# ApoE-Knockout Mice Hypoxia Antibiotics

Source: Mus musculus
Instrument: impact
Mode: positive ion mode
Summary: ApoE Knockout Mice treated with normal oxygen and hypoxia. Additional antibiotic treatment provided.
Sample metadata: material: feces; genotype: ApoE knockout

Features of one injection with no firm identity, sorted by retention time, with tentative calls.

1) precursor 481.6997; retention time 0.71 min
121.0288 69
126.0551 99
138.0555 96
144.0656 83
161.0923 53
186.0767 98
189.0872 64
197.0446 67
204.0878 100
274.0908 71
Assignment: Fragments with one fitting formula: 144.0656 C6H10NO3+, 138.0555 C7H8NO2+. No confident formula. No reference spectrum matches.

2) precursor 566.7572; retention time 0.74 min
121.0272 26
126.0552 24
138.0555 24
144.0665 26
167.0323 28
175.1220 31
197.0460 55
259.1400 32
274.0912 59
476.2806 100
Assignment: Fragments with one fitting formula: 144.0665 C6H10NO3+, 138.0555 C7H8NO2+. No confident formula. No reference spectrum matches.

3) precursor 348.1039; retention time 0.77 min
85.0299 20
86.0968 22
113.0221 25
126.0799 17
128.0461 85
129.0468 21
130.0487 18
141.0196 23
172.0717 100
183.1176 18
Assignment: Neutral losses: C6H8O6 to 172.0717. Ion C12H18N3O9+, likely [M+H]+ of C12H17N3O9; structure open. Confidence 0.72.
Structure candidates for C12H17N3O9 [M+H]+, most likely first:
- Cc1ncc([N+](=O)[O-])n1CCOC1OC(C(=O)O)C(O)C(O)C1O: 0.40
- Cc1nc([N+](=O)[O-])cn1CCOC1OC(C(=O)O)C(O)C(O)C1O (in silico): 0.05
- not listed: 0.55

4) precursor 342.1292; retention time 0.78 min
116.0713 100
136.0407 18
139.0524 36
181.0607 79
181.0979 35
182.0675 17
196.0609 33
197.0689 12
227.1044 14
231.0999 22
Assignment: Tentative composition C14H20N3O7+. Confidence 0.68.

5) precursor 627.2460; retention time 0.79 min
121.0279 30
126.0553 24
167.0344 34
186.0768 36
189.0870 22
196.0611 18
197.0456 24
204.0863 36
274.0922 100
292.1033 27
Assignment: Fragments with one fitting formula: 126.0553 C6H8NO2+. No confident formula. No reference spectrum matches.

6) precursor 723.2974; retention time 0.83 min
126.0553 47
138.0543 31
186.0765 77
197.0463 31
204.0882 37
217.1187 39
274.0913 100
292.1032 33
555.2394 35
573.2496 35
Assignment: Fragments with one fitting formula: 126.0553 C6H8NO2+. No confident formula. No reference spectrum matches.

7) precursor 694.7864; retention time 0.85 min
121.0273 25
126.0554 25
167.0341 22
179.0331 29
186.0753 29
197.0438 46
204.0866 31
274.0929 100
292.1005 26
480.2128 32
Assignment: Fragments with one fitting formula: 126.0554 C6H8NO2+. No confident formula. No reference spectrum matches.

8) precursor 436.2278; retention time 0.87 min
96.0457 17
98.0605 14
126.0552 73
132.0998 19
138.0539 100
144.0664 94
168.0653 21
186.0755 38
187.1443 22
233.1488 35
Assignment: Neutral losses: C8H13NO5 to 233.1488. Ion C18H34N3O9+, likely [M+H]+ of C18H33N3O9; structure open. Confidence 0.94.
Structure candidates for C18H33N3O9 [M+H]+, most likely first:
- CC(=O)NC1C(OC(C)C(N)C(=O)NC(CC(C)C)C(=O)O)OC(CO)C(O)C1O (in silico): 0.10
- CCC(C)C(NC(=O)C(N)C(C)OC1OC(CO)C(O)C(O)C1NC(C)=O)C(=O)O (in silico): 0.06
- not listed: 0.84

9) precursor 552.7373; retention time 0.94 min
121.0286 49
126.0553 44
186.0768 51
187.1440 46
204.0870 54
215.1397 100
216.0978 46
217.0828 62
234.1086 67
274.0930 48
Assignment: Fragments with one fitting formula: 126.0553 C6H8NO2+. No confident formula. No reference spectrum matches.

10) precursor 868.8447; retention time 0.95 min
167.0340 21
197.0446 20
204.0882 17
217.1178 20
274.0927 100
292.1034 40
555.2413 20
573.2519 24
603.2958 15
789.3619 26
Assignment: No confident formula. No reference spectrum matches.

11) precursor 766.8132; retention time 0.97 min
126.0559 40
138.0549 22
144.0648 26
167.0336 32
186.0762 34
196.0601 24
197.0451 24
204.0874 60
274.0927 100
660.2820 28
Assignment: Fragments with one fitting formula: 144.0648 C6H10NO3+, 126.0559 C6H8NO2+. No confident formula. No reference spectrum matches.

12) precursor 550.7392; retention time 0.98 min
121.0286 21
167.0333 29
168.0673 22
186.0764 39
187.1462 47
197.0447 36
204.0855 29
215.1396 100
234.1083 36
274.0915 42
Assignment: No confident formula. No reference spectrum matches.

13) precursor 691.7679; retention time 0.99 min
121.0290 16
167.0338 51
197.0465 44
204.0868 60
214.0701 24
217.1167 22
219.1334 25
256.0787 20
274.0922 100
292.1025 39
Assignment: No confident formula. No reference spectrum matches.

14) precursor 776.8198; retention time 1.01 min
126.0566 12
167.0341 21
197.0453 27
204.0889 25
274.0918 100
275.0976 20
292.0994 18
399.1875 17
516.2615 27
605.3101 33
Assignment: No confident formula. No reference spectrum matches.

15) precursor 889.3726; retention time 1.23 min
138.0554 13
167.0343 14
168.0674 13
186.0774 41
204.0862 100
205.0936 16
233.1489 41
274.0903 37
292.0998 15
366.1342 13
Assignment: Tentative composition C35H61N4O22+. Confidence 0.71.

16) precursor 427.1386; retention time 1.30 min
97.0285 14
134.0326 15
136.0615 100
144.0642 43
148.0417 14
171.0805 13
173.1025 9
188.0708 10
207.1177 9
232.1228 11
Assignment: Ion C16H23N6O6S+, likely [M+H]+ of C16H22N6O6S; structure open. Confidence 0.76.
Structure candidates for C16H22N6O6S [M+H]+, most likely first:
- CC(=O)NC(CCSCC1OC(n2cnc3c(N)ncnc32)C(O)C1O)C(=O)O (in silico): 0.12
- CC(=O)N(CC1OC(n2cnc3c(N)ncnc32)C(O)C1O)C(CCS)C(=O)O: 0.03
- CSCCC(NC(=O)CC1OC(n2cnc3c(N)ncnc32)C(O)C1O)C(=O)O: 0.03
- not listed: 0.82

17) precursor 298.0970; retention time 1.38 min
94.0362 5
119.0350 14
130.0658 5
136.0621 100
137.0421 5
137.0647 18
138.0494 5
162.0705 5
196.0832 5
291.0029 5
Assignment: [M+H]+ of C11H15N5O3S; best candidate, uncertain: 5'-methylthioadenosine, CSCC1OC(n2cnc3c(N)ncnc32)C(O)C1O. Confidence 0.70.
Structure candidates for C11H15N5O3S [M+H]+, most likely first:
- 5'-methylthioadenosine, CSCC1OC(n2cnc3c(N)ncnc32)C(O)C1O: 0.70
- not listed: 0.30

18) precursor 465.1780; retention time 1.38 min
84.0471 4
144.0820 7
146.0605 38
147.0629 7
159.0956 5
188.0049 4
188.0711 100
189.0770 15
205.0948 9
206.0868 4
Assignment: Tentative composition C21H29N4O6S+. Confidence 0.61.
Structure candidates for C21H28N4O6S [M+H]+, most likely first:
- CSCCC(NC(=O)C(N)CCC(=O)O)C(=O)NC(Cc1c[nH]c2ccccc12)C(=O)O: 0.15
- CSCCC(N)C(=O)NC(CCC(=O)O)C(=O)NC(Cc1c[nH]c2ccccc12)C(=O)O: 0.10
- not listed: 0.75

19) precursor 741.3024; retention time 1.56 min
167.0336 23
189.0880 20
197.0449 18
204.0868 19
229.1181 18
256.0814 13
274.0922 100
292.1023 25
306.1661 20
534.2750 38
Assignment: Candidate ion formulas, none certain: C29H49N4O18+ (score 0.53, explains 100%). The first would be C29H48N4O18 as [M+H]+. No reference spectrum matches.

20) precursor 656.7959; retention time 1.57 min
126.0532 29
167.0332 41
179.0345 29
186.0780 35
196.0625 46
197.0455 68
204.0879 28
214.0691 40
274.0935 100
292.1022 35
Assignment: No confident formula. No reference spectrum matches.

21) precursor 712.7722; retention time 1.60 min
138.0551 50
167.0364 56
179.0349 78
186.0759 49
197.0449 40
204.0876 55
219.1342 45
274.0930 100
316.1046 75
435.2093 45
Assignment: No confident formula. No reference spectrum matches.

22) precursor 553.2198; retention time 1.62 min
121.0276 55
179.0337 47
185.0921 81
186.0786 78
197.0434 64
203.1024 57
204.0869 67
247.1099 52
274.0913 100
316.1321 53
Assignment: No confident formula. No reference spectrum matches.

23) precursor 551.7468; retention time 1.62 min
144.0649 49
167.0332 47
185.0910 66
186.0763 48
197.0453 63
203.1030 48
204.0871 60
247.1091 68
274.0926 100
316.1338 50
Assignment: Fragments with one fitting formula: 144.0649 C6H10NO3+. No confident formula. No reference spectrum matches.

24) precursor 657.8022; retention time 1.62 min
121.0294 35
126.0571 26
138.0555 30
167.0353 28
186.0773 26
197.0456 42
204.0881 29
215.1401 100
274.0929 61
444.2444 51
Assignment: Fragments with one fitting formula: 138.0555 C7H8NO2+. No confident formula. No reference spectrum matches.

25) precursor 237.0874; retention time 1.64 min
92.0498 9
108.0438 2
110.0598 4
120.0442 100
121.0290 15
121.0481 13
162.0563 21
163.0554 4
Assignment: Neutral losses: C2H5NO2 to 162.0563. Likely 2-[(4-acetamidobenzoyl)amino]acetic acid, CC(=O)Nc1ccc(C(=O)NCC(=O)O)cc1 (C11H12N2O4, [M+H]+). Confidence 0.74.
Structure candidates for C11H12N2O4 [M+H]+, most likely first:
- 2-[(4-acetamidobenzoyl)amino]acetic acid, CC(=O)Nc1ccc(C(=O)NCC(=O)O)cc1: 0.74
- not listed: 0.26

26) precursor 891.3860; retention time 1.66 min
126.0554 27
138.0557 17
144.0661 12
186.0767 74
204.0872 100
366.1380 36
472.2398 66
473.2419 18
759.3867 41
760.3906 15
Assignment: Fragments with one fitting formula: 144.0661 C6H10NO3+, 138.0557 C7H8NO2+, 126.0554 C6H8NO2+. No confident formula. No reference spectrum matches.

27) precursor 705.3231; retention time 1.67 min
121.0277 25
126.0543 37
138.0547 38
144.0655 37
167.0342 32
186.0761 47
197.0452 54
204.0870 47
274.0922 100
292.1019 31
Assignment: Fragments with one fitting formula: 144.0655 C6H10NO3+. No confident formula. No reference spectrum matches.

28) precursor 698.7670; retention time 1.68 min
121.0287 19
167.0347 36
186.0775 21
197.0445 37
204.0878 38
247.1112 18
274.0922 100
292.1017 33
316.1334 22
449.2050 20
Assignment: No confident formula. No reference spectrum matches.

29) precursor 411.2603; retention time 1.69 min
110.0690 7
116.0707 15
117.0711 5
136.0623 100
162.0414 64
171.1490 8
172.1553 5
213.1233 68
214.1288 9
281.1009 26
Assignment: [M+H]+ of C20H34N4O5; a weak lead is CC(C)C(N)C(=O)NC(C(=O)N1CCCC1C(=O)N1CCCC1C(=O)O)C(C)C or something close to it. Confidence 0.61.
Structure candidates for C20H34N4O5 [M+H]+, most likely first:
- CC(C)C(N)C(=O)NC(C(=O)N1CCCC1C(=O)N1CCCC1C(=O)O)C(C)C: 0.61
- not listed: 0.39

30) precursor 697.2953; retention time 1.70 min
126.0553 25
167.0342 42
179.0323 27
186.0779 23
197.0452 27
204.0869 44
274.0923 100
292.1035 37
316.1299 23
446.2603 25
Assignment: Fragments with one fitting formula: 126.0553 C6H8NO2+. No confident formula. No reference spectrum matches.

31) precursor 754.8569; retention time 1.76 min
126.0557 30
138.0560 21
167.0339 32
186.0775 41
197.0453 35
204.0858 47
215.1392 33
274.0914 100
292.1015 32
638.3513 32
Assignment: Fragments with one fitting formula: 138.0560 C7H8NO2+, 126.0557 C6H8NO2+. No confident formula. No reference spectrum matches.

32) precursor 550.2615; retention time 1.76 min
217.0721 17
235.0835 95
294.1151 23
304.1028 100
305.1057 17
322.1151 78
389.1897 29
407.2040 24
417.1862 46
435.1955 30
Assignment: Ion C24H36N7O8+, likely [M+H]+ of C24H35N7O8; structure open. This scan alone may not settle the call. Confidence 0.73.

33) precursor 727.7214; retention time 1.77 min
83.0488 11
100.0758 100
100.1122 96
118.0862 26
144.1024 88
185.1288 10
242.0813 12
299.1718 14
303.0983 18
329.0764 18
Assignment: Fragments with one fitting formula: 144.1024 C7H14NO2+, 118.0862 C5H12NO2+, 100.1122 C6H14N+. No confident formula. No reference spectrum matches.

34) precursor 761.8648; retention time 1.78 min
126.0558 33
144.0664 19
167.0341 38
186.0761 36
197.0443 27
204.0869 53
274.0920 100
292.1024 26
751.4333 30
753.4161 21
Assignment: Fragments with one fitting formula: 144.0664 C6H10NO3+, 126.0558 C6H8NO2+. No confident formula. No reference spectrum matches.
